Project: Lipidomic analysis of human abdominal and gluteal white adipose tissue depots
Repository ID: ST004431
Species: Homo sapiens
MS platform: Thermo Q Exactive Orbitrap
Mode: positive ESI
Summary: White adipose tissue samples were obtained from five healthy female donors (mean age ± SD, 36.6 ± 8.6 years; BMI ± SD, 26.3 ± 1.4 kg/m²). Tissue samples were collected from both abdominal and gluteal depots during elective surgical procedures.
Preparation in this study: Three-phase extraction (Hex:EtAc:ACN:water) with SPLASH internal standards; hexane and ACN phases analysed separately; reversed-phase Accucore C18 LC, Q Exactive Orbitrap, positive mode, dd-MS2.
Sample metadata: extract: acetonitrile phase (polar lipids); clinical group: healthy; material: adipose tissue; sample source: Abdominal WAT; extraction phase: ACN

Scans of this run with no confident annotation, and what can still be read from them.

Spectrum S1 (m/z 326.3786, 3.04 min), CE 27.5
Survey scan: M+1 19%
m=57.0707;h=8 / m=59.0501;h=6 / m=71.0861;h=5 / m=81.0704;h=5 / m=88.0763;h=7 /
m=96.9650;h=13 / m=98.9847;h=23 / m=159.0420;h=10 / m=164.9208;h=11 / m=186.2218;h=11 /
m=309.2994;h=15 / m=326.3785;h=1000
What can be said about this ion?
Best ion formula, uncertain: C22H48N+.

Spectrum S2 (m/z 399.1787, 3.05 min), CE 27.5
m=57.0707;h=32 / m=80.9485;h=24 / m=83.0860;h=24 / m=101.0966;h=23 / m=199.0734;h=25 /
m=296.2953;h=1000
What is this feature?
Composition C18H32KO7+; not identified further. Another ion of the same compound would help confirm this. Much of the strong signal is not assigned to this ion. The spectrum may be mixed.

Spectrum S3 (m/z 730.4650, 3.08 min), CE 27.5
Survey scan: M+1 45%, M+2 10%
m=85.0290;h=146 (C4H5O2+) / m=103.0396;h=59 (C4H7O3+) / m=141.0661;h=104 (C6H9N2O2+) / m=159.0767;h=641 (C6H11N2O3+) / m=165.0550;h=26 /
m=177.0874;h=21 / m=203.1069;h=61 (C13H15O2+) / m=221.1175;h=327 (C13H17O3+) / m=259.1697;h=1000 (C17H23O2+) / m=277.1802;h=39 /
m=281.1751;h=30 / m=307.1292;h=218 (C15H19N2O5+) / m=323.1241;h=46 / m=325.1399;h=91 (C15H21N2O6+) / m=363.1923;h=60 (C19H27N2O5+) /
m=435.2497;h=461 (C23H35N2O6+) / m=453.2606;h=25
Annotation?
Likely formula C40H60N2O9 ([M+NH4]+, ion C40H64N3O9+). Class: Carboxylic acids and derivatives. Confidence 0.79.
